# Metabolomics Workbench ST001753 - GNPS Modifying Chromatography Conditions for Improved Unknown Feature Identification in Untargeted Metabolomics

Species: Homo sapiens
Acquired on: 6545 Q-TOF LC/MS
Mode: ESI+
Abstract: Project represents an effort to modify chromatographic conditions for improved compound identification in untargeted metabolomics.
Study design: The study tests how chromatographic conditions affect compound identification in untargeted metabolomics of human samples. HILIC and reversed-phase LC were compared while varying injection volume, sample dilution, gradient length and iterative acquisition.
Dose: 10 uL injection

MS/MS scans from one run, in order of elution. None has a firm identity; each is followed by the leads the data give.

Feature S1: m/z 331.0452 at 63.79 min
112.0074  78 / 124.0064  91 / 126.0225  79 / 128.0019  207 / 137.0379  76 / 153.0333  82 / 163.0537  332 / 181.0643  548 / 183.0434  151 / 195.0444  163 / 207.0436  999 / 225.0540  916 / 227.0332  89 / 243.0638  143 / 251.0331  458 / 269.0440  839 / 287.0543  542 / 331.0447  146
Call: Probably not a sample metabolite as such: calcium adduct ion, CaC10H15N2O8+. (p = 0.79)

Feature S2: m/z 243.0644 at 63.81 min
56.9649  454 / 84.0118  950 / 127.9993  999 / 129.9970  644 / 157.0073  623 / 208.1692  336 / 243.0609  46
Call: Probably not a sample metabolite as such: calcium adduct ion, CaC8H15N2O4+. A better scan would help confirm this. (p = 0.81)

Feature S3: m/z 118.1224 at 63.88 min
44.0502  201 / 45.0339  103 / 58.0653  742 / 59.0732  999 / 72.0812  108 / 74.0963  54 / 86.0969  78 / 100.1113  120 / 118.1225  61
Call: Likely N,N-Diethylethanolamine, CCN(CC)CCO (C6H15NO, [M+H]+). Class: Organonitrogen compounds. (p = 0.80).
Peak formulas, by exact mass: 44.0502: C2H6N+ (loss of C4H10O) | 45.0339: C2H5O+ (loss of C4H11N) | 58.0653: C3H8N+ (loss of C3H8O) | 72.0812: C4H10N+ (loss of C2H6O) | 74.0963: C4H12N+ (loss of C2H4O) | 86.0969: C5H12N+ (loss of CH4O) | 100.1113: C6H14N+ (loss of H2O) | 118.1225: C6H16NO+ (precursor)
Ranked candidates for C6H15NO [M+H]+: 0.80 N,N-Diethylethanolamine, CCN(CC)CCO | 0.20 not listed

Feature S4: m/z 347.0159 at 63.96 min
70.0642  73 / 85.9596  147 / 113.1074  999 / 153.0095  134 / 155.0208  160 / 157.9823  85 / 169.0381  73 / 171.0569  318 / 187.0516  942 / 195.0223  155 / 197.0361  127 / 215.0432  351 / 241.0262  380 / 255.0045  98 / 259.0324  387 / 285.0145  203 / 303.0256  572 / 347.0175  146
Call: Losses from the precursor: CO2 to 303.0256. Small ions: 113.1074 C6H13N2+, 70.0642 C4H8N+.

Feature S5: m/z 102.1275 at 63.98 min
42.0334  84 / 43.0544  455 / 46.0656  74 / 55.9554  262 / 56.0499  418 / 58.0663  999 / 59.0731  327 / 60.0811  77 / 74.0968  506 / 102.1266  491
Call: Likely formula C6H15N ([M+H]+, ion C6H16N+).

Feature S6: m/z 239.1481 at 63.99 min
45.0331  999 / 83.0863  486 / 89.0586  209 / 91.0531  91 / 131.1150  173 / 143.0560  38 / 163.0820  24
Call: Tentatively pentaethylene glycol, OCCOCCOCCOCCOCCO (C10H22O6, [M+H]+). Class: Organooxygen compounds. (p = 0.59).
Peak formulas, by exact mass: 45.0331: C2H5O+ (loss of C8H18O5) | 83.0863: C6H11+ (loss of C4H12O6) | 89.0586: C4H9O2+ (loss of C6H14O4) | 91.0531: C7H7+ (loss of C3H16O6)
Ranked candidates for C10H22O6 [M+H]+: 0.59 pentaethylene glycol, OCCOCCOCCOCCOCCO | 0.41 not listed

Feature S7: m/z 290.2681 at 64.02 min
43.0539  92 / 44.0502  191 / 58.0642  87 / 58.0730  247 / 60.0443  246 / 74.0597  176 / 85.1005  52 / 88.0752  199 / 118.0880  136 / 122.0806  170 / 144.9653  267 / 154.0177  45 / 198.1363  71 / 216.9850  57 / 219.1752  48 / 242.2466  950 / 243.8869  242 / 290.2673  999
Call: Ion formula probably C16H36NO3+. (p = 0.81).
Peak formulas, by exact mass: 43.0539: C3H7+ | 44.0502: C2H6N+ | 58.0642: C3H8N+ | 60.0443: C2H6NO+ | 74.0597: C3H8NO+ | 85.1005: C6H13+ | 88.0752: C4H10NO+ | 122.0806: C4H12NO3+ (loss of C12H24) | 242.2466: C15H32NO+ (loss of CH4O2) | 290.2673: C16H36NO3+ (precursor)

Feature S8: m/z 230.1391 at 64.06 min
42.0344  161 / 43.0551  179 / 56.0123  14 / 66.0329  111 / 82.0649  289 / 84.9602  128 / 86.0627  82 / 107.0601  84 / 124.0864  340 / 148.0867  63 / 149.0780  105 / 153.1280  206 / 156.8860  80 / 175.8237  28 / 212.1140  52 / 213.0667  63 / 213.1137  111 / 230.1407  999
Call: Ion formula C12H16N5+; adduct and structure open. Class: Diazines. A better scan would help confirm this. (p = 0.91).
Peak formulas, by exact mass: 42.0344: C2H4N+ (loss of C10H12N4) | 43.0551: C3H7+ (loss of C9H9N5) | 66.0329: C4H4N+ (loss of C8H12N4) | 82.0649: C5H8N+ (loss of C7H8N4) | 107.0601: C6H7N2+ (loss of C6H9N3) | 124.0864: C6H10N3+ (loss of C6H6N2) | 148.0867: C8H10N3+ (loss of C4H6N2) | 213.1137: C12H13N4+ (loss of NH3) | 230.1407: C12H16N5+ (precursor)

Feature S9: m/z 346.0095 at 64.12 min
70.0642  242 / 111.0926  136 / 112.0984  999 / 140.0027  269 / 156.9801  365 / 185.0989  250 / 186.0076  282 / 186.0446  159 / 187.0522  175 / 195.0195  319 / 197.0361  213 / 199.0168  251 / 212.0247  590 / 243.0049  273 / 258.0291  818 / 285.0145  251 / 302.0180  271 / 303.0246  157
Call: Small ions: 111.0926 C6H11N2+, 70.0642 C4H8N+. Possible markers: 70.0642 (proline immonium).

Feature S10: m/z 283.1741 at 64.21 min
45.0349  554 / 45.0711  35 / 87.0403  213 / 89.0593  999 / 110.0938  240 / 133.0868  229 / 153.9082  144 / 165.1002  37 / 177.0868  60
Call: Likely Hexaethylene glycol, OCCOCCOCCOCCOCCOCCO (C12H26O7, [M+H]+). Class: Organooxygen compounds. A better scan would help confirm this. (p = 0.79).
Peak formulas, by exact mass: 89.0593: C4H9O2+ (loss of C8H18O5) | 133.0868: C6H13O3+ (loss of C6H14O4)
Ranked candidates for C12H26O7 [M+H]+: 0.79 Hexaethylene glycol, OCCOCCOCCOCCOCCOCCO | 0.21 not listed

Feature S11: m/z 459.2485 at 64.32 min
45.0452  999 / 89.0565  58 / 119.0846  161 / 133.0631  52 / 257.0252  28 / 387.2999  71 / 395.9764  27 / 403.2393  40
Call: Formula candidates: C26H36KN4O+, score 0.67. Top candidate: [M+K]+ of C26H36N4O.

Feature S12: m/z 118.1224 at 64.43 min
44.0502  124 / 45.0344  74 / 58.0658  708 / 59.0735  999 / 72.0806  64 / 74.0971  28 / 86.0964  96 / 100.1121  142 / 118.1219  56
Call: Likely N,N-Diethylethanolamine, CCN(CC)CCO (C6H15NO, [M+H]+). Class: Organonitrogen compounds. (p = 0.80).
Peak formulas, by exact mass: 44.0502: C2H6N+ (loss of C4H10O) | 45.0344: C2H5O+ (loss of C4H11N) | 58.0658: C3H8N+ (loss of C3H8O) | 72.0806: C4H10N+ (loss of C2H6O) | 86.0964: C5H12N+ (loss of CH4O) | 100.1121: C6H14N+ (loss of H2O) | 118.1219: C6H16NO+ (precursor)
Ranked candidates for C6H15NO [M+H]+: 0.80 N,N-Diethylethanolamine, CCN(CC)CCO | 0.20 not listed

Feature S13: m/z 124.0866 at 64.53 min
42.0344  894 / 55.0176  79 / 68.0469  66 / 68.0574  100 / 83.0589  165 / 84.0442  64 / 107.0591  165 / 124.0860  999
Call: Likely formula C6H9N3 ([M+H]+, ion C6H10N3+). A better scan would help confirm this. (p = 0.93).
Peak formulas, by exact mass: 42.0344: C2H4N+ (loss of C4H6N2) | 124.0860: C6H10N3+ (precursor)
Ranked candidates for C6H9N3 [M+H]+: 0.14 2,4,6-trimethyl-1,3,5-triazine, Cc1nc(C)nc(C)n1 | 0.08 Cyanomethine, Cc1cc(N)nc(C)n1 | 0.03 2,5-dimethylpyrimidin-4-amine, Cc1ncc(C)c(N)n1 | 0.75 not listed

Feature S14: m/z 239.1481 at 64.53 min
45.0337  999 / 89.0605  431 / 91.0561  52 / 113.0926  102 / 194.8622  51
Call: Tentatively pentaethylene glycol, OCCOCCOCCOCCOCCO (C10H22O6, [M+H]+). Class: Organooxygen compounds. A better scan would help confirm this. (p = 0.61).
Peak formulas, by exact mass: 45.0337: C2H5O+ (loss of C8H18O5) | 89.0605: C4H9O2+ (loss of C6H14O4)
Ranked candidates for C10H22O6 [M+H]+: 0.61 pentaethylene glycol, OCCOCCOCCOCCOCCO | 0.39 not listed

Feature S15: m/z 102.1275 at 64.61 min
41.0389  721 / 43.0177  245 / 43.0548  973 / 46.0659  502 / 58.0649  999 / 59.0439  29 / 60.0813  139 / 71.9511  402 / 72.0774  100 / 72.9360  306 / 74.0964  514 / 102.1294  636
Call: Losses from the precursor: C2H4 to 74.0964, C3H6 to 60.0813, C4H8 to 46.0659, C3H9N to 43.0548. Formula candidates: C6H16N+, score 0.75. Top candidate: [M+H]+ of C6H15N. Under C6H16N+: fragments: 74.0964 C4H12N+, 60.0813 C3H10N+, 58.0649 C3H8N+, 46.0659 C2H8N+, 43.0548 C3H7+, 41.0389 C3H5+. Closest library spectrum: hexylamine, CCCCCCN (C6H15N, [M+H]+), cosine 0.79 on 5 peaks; too weak to name it.

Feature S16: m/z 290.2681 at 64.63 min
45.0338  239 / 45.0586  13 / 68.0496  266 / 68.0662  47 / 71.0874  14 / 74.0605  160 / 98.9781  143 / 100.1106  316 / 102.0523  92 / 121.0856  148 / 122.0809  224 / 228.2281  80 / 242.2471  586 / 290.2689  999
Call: Ion formula probably C16H36NO3+. (p = 0.80).
Peak formulas, by exact mass: 45.0338: C2H5O+ | 68.0496: C4H6N+ | 74.0605: C3H8NO+ | 121.0856: C5H13O3+ (loss of C11H23N) | 122.0809: C4H12NO3+ (loss of C12H24) | 242.2471: C15H32NO+ (loss of CH4O2) | 290.2689: C16H36NO3+ (precursor)
Ranked candidates: 0.05 dodecyl-hydroxy-bis(2-hydroxyethyl)azanium, CCCCCCCCCCCC[N+](O)(CCO)CCO as [M]+ | 0.04 16-hydroxypalmitic acid, O=C(O)CCCCCCCCCCCCCCCO as [M+NH4]+ | 0.03 N,N-bis(2-hydroxyethyl)dodecan-1-amine oxide, CCCCCCCCCCCC[N+]([O-])(CCO)CCO as [M+H]+ | 0.88 not listed

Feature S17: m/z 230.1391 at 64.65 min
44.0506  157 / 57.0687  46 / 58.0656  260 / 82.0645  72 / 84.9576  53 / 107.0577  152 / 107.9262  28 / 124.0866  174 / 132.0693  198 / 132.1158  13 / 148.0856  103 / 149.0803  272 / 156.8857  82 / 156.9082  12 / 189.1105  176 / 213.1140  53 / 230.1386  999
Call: Ion formula C12H16N5+; adduct and structure open. A better scan would help confirm this.

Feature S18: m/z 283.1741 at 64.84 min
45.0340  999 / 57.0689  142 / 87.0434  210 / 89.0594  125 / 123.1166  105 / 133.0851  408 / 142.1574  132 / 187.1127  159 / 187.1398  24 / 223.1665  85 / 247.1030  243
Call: Likely Hexaethylene glycol, OCCOCCOCCOCCOCCOCCO (C12H26O7, [M+H]+). Class: Organooxygen compounds. A better scan would help confirm this. (p = 0.89).
Peak formulas, by exact mass: 45.0340: C2H5O+ | 57.0689: C4H9+ | 87.0434: C4H7O2+ (loss of C8H20O5) | 89.0594: C4H9O2+ (loss of C8H18O5) | 123.1166: C9H15+ (loss of C3H12O7) | 133.0851: C6H13O3+ (loss of C6H14O4)
Ranked candidates for C12H26O7 [M+H]+: 0.89 Hexaethylene glycol, OCCOCCOCCOCCOCCOCCO | 0.11 not listed

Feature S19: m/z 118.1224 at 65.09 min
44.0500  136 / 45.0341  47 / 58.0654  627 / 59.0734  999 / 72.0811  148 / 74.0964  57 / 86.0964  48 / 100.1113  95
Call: Likely N,N-Diethylethanolamine, CCN(CC)CCO (C6H15NO, [M+H]+). Class: Organonitrogen compounds. (p = 0.85).
Peak formulas, by exact mass: 44.0500: C2H6N+ (loss of C4H10O) | 45.0341: C2H5O+ (loss of C4H11N) | 58.0654: C3H8N+ (loss of C3H8O) | 72.0811: C4H10N+ (loss of C2H6O) | 74.0964: C4H12N+ (loss of C2H4O) | 86.0964: C5H12N+ (loss of CH4O) | 100.1113: C6H14N+ (loss of H2O)
Ranked candidates for C6H15NO [M+H]+: 0.85 N,N-Diethylethanolamine, CCN(CC)CCO | 0.15 not listed

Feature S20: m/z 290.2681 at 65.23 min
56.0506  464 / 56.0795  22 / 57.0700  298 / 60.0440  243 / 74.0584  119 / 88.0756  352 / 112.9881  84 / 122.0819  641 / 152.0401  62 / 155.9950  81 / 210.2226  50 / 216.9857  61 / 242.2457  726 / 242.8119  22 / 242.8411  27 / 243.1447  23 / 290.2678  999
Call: Likely formula C16H35NO3 ([M+H]+, ion C16H36NO3+). Class: Organonitrogen compounds. (p = 0.75).
Peak formulas, by exact mass: 56.0506: C3H6N+ | 57.0700: C4H9+ | 60.0440: C2H6NO+ | 88.0756: C4H10NO+ | 122.0819: C4H12NO3+ (loss of C12H24) | 210.2226: C14H28N+ (loss of C2H8O3) | 290.2678: C16H36NO3+ (precursor)
Ranked candidates for C16H35NO3 [M+H]+: 0.38 N,N-bis(2-hydroxyethyl)dodecan-1-amine oxide, CCCCCCCCCCCC[N+]([O-])(CCO)CCO | 0.62 not listed

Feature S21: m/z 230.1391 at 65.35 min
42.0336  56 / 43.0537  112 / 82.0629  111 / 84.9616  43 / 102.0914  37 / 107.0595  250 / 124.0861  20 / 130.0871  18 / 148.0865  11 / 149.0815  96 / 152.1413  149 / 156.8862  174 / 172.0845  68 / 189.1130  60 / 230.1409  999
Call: Ion formula C12H16N5+; adduct and structure open. A better scan would help confirm this.

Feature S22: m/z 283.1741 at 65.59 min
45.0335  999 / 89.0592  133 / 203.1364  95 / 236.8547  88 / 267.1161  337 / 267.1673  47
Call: Likely Hexaethylene glycol, OCCOCCOCCOCCOCCOCCO (C12H26O7, [M+H]+). Class: Organooxygen compounds. A better scan would help confirm this. (p = 0.89).
Peak formulas, by exact mass: 45.0335: C2H5O+ | 89.0592: C4H9O2+ (loss of C8H18O5)
Ranked candidates for C12H26O7 [M+H]+: 0.89 Hexaethylene glycol, OCCOCCOCCOCCOCCOCCO | 0.11 not listed

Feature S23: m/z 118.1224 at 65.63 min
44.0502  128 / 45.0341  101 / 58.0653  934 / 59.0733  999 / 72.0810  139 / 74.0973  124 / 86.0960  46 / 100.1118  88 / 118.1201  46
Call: Likely N,N-Diethylethanolamine, CCN(CC)CCO (C6H15NO, [M+H]+). Class: Organonitrogen compounds. (p = 0.80).
Peak formulas, by exact mass: 44.0502: C2H6N+ (loss of C4H10O) | 45.0341: C2H5O+ (loss of C4H11N) | 58.0653: C3H8N+ (loss of C3H8O) | 72.0810: C4H10N+ (loss of C2H6O) | 74.0973: C4H12N+ (loss of C2H4O) | 86.0960: C5H12N+ (loss of CH4O) | 100.1118: C6H14N+ (loss of H2O)
Ranked candidates for C6H15NO [M+H]+: 0.80 N,N-Diethylethanolamine, CCN(CC)CCO | 0.20 not listed

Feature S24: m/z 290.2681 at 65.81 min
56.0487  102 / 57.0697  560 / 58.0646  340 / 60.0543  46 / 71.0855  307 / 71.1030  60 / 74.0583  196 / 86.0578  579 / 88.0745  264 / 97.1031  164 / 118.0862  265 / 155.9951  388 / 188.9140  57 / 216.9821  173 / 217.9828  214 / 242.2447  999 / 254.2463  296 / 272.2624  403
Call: Losses from the precursor: 2 H2O to 254.2463. Small ions: 118.0862 C5H12NO2+, 88.0745 C4H10NO+, 71.0855 C5H11+, 58.0646 C3H8N+, 57.0697 C4H9+, 56.0487 C3H6N+.

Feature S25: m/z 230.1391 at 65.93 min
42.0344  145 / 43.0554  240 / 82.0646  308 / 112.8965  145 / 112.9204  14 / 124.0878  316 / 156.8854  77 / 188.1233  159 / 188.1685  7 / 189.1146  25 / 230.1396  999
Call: Ion formula C12H16N5+; adduct and structure open. A better scan would help confirm this. (p = 0.92).
Peak formulas, by exact mass: 42.0344: C2H4N+ (loss of C10H12N4) | 82.0646: C5H8N+ (loss of C7H8N4) | 124.0878: C6H10N3+ (loss of C6H6N2) | 189.1146: C10H13N4+ (loss of C2H3N) | 230.1396: C12H16N5+ (precursor)
